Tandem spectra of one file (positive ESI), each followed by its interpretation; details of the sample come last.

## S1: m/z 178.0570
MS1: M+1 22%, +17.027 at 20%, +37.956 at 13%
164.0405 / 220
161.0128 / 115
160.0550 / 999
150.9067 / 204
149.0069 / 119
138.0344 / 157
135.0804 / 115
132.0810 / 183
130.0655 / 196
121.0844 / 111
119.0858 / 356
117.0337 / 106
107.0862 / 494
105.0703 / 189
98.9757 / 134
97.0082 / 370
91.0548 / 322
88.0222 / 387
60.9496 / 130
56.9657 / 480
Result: Small ions: 132.0810 C9H10N+, 130.0655 C9H8N+, 105.0703 C8H9+. Commonly read as 130.0655 (indole methylene), though other structures fit. Formula: undetermined. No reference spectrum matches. Retention 312 s. Collision energy 55.

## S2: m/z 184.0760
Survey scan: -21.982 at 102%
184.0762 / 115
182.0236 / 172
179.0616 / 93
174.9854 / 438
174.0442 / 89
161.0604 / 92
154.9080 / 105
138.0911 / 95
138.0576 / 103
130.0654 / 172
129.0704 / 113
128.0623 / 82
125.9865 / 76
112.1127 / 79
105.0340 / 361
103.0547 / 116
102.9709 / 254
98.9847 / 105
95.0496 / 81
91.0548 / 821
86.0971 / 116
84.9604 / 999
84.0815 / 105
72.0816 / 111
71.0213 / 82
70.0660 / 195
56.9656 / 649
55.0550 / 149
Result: Small ions: 130.0654 C9H8N+, 129.0704 C10H9+, 103.0547 C8H7+, 91.0548 C7H7+, 86.0971 C5H12N+, 72.0816 C4H10N+, 70.0660 C4H8N+, 55.0550 C4H7+. Commonly read as 130.0654 (indole methylene), 91.0548 (benzyl or tropylium), 70.0660 (proline immonium), though other structures fit. Formula: undetermined. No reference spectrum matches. Retention 327 s. Collision energy 55.

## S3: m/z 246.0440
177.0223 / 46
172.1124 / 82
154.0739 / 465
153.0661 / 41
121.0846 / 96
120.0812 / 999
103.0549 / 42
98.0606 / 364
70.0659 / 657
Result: Small ions: 120.0812 C8H10N+, 98.0606 C5H8NO+, 70.0659 C4H8N+. Commonly read as 120.0812 (phenylalanine immonium), 70.0659 (proline immonium), though other structures fit. Formula: undetermined. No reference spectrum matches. The spectrum may be mixed. Retention 287 s. Collision energy 55.

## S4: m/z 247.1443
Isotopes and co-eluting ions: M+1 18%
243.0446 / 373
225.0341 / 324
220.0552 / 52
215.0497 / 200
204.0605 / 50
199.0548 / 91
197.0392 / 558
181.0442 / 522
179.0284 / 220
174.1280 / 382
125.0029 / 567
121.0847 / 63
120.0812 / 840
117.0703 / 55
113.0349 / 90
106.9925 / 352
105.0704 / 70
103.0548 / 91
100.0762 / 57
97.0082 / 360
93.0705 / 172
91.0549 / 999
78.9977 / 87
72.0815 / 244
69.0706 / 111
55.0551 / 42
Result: Ion formula probably C14H19N2O2+. Much of the strong signal is not assigned to this ion. Retention 324 s. Collision energy 55.

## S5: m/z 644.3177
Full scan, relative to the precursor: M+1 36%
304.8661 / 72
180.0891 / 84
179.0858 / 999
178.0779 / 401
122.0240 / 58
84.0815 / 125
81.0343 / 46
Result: Small ions: 84.0815 C5H10N+. Formula: undetermined. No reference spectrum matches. Retention 361 s. Collision energy 55.

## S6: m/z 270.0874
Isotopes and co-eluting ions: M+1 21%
265.1230 / 113
247.1123 / 56
215.0705 / 46 "C13H11O3+ (CHN3 lost)"
213.0659 / 78 "C12H9N2O2+ (C2H3NO lost)"
197.0604 / 46 "C13H9O2+ (CH3N3O lost)"
186.0750 / 60
185.0712 / 999 "C11H9N2O+ (C3H3NO2 lost)"
181.0654 / 116 "C13H9O+ (CH3N3O2 lost)"
169.0651 / 64 "C12H9O+"
Result: Ion formula probably C14H12N3O3+. This spectrum alone may not be enough to confirm it. Retention 316 s. Collision energy 55.

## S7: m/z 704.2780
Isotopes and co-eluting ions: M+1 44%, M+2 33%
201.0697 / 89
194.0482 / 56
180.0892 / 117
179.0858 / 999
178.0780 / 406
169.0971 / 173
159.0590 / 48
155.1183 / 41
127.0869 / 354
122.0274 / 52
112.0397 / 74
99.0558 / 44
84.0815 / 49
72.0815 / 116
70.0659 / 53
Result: Small ions: 127.0869 C6H11N2O+, 112.0397 C5H6NO2+, 72.0815 C4H10N+, 70.0659 C4H8N+. Formula: undetermined. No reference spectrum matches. Retention 363 s. Collision energy 55.

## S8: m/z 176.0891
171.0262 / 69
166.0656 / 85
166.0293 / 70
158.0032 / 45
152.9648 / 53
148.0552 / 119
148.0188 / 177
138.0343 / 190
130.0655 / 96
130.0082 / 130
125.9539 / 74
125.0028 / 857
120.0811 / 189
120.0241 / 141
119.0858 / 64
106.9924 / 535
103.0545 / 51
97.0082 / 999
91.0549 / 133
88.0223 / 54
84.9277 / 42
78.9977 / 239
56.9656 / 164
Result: Formula: undetermined. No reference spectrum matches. The spectrum may be mixed. Retention 308 s. Collision energy 55.

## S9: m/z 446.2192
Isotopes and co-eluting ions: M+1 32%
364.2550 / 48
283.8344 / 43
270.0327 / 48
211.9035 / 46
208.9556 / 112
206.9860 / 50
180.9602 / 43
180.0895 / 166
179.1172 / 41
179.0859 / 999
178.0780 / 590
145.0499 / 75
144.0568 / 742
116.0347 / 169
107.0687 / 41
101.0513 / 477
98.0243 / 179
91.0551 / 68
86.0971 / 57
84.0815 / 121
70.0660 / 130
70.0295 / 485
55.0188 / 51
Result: Small ions: 144.0568 C8H6N3+, 116.0347 C4H6NO3+, 98.0243 C4H4NO2+, 91.0551 C7H7+, 86.0971 C5H12N+, 84.0815 C5H10N+, 70.0660 C4H8N+, 70.0295 C3H4NO+. Formula: undetermined. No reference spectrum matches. Retention 353 s. Collision energy 55.

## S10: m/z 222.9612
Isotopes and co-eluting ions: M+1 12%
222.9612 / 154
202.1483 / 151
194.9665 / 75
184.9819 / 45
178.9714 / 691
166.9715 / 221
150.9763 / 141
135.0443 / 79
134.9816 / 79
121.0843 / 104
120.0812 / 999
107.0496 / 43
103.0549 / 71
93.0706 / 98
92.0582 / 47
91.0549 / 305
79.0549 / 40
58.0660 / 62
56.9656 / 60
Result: Precursor loses CO2 to 178.9714. Formula: undetermined. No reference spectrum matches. Retention 323 s. Collision energy 55.

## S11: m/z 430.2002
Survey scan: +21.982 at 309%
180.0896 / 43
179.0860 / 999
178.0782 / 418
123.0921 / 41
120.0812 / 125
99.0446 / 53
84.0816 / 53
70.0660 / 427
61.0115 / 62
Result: Small ions: 120.0812 C8H10N+, 99.0446 C5H7O2+, 84.0816 C5H10N+, 70.0660 C4H8N+. Commonly read as 70.0660 (proline immonium), though other structures fit. Candidate ion formulas, none certain: C27H28NO4+ 0.10. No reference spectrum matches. Retention 377 s. Collision energy 55.

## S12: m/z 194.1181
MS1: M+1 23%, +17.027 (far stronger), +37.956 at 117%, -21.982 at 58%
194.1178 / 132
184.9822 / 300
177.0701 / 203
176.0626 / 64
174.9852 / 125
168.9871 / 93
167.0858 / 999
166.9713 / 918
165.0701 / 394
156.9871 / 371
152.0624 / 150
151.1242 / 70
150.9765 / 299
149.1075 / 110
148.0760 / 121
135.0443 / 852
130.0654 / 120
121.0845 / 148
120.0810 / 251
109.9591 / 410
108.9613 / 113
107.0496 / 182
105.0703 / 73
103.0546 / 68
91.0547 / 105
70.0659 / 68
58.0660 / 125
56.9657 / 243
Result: Ion formula probably C11H16NO2+. This spectrum alone may not be enough to confirm it. Much of the strong signal is not assigned to this ion. Retention 296 s. Collision energy 55.

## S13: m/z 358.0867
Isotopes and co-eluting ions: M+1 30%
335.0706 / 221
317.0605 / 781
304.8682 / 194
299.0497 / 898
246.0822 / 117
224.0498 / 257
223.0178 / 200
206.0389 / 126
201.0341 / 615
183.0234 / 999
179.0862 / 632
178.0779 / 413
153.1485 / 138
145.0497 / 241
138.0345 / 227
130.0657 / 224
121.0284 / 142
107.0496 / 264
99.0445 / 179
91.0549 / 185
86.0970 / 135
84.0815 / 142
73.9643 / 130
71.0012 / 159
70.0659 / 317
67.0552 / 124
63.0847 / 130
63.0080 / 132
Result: Small ions: 130.0657 C9H8N+, 107.0496 C7H7O+, 99.0445 C5H7O2+, 91.0549 C7H7+, 86.0970 C5H12N+, 84.0815 C5H10N+, 70.0659 C4H8N+. Commonly read as 130.0657 (indole methylene), 91.0549 (benzyl or tropylium), 70.0659 (proline immonium), though other structures fit. Candidate ion formulas, none certain: C17H16N3O4S+ 0.10. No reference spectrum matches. Retention 362 s. Collision energy 55.

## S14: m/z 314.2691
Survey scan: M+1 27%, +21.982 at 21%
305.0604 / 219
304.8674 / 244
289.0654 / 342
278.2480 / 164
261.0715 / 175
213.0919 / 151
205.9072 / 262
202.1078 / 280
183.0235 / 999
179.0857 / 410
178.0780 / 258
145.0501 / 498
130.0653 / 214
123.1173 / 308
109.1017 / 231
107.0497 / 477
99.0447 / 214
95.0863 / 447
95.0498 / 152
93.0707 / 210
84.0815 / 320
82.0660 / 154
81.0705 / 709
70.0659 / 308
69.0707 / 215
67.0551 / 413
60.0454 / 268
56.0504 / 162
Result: Ion formula C18H36NO3+; adduct and structure open. Retention 393 s. Collision energy 55.

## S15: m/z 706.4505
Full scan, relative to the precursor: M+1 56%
706.4526 / 350 "C39H64NO10+ precursor"
560.3958 / 199 "C33H54NO6+"
451.3761 / 52
398.3426 / 359 "C27H44NO+"
380.3313 / 121
374.8626 / 58
251.0586 / 52
179.0860 / 61 "C14H11+"
178.0788 / 47
105.0707 / 47 "C8H9+"
98.0970 / 999 "C6H12N+"
91.0549 / 103 "C7H7+"
85.0293 / 56 "C4H5O2+"
81.0706 / 68 "C6H9+"
Result: [M+H]+ of C39H63NO10; probably beta-Chaconine, CC1CCC2C(C)C3C(CC4C5CC=C6CC(OC7OC(CO)C(O)C(O)C7OC7OC(C)C(O)C(O)C7O)CCC6(C)C5CCC43C)N2C1 or a near isomer. Likely class: Steroids and steroid derivatives. Retention 320 s. Collision energy 55.
Possible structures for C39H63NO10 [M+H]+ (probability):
- 0.18 beta-Chaconine, CC1CCC2C(C)C3C(CC4C5CC=C6CC(OC7OC(CO)C(O)C(O)C7OC7OC(C)C(O)C(O)C7O)CCC6(C)C5CCC43C)N2C1
- 0.08 CC1CCC(C(C)C2(C)CCC3C2=CCC2C3CC=C3CC(OC4OC(CO)C(O)C(O)C4OC4OC(C)C(O)C(O)C4O)CCC32C)NC1
- 0.06 beta2-Chaconine, CC1CCC2C(C)C3C(CC4C5CC=C6CC(OC7OC(CO)C(OC8OC(C)C(O)C(O)C8O)C(O)C7O)CCC6(C)C5CCC43C)N2C1
- 0.04 CC1CCC2C(C)C3C(CC4C5CC=C6CC(OC7OC(COC8OC(C)C(O)C(O)C8O)C(O)C(O)C7O)CCC6(C)C5CCC43C)N2C1 (in silico)
- 0.64 none of these

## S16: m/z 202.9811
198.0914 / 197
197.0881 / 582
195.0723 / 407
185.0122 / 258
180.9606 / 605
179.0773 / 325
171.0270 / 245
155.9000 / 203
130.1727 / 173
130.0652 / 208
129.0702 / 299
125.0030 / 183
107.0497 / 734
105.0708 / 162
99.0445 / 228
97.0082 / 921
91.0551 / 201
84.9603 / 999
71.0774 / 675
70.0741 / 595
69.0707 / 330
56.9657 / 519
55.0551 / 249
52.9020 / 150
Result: Formula: undetermined. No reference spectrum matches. The spectrum may be mixed. Retention 390 s. Collision energy 55.

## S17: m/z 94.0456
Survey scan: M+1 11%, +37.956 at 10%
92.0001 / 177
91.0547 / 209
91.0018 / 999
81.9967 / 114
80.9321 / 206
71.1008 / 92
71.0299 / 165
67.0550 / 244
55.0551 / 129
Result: Formula: undetermined. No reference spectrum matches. Retention 307 s. Collision energy 55.

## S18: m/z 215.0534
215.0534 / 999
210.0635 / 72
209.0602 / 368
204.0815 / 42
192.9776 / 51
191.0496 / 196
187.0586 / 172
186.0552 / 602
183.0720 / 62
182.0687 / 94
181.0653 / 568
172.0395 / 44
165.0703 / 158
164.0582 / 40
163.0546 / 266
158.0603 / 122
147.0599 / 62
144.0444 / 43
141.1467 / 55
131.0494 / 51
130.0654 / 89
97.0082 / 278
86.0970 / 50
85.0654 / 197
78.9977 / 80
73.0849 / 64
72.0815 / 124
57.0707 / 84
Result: Ion formula C12H8NO3+; adduct and structure open. What was isolated is the M+1 isotope of that ion. The spectrum may be mixed. Retention 314 s. Collision energy 55.

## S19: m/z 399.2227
91.0549 / 51 "C7H7+"
89.0603 / 223 "C4H9O2+"
84.0815 / 45
81.0706 / 44 "C6H9+"
73.0292 / 999 "C3H5O2+"
70.0660 / 63
Result: Ion formula probably C17H35O10+. This spectrum alone may not be enough to confirm it. Retention 320 s. Collision energy 55.
Possible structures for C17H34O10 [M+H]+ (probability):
- 0.10 O=COCCOCCOCCOCCOCCOCCOCCOCCO (in silico)
- 0.09 O=C(O)CCOCCOCCOCCOCCOCCOCCOCCO
- 0.81 none of these

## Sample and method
Species: Bacteroides fragilis
MS platform: Thermo Q-Exactive HF
Study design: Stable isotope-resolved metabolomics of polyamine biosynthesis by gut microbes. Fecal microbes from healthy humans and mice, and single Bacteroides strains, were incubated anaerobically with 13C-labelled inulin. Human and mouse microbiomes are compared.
Strain: ATCC 25285
Method: Fmoc-derivatization-LC-HRMS
Material: microbial cells
Time: 24 h
Treatment: 13C-labelled inulin tracer
Project: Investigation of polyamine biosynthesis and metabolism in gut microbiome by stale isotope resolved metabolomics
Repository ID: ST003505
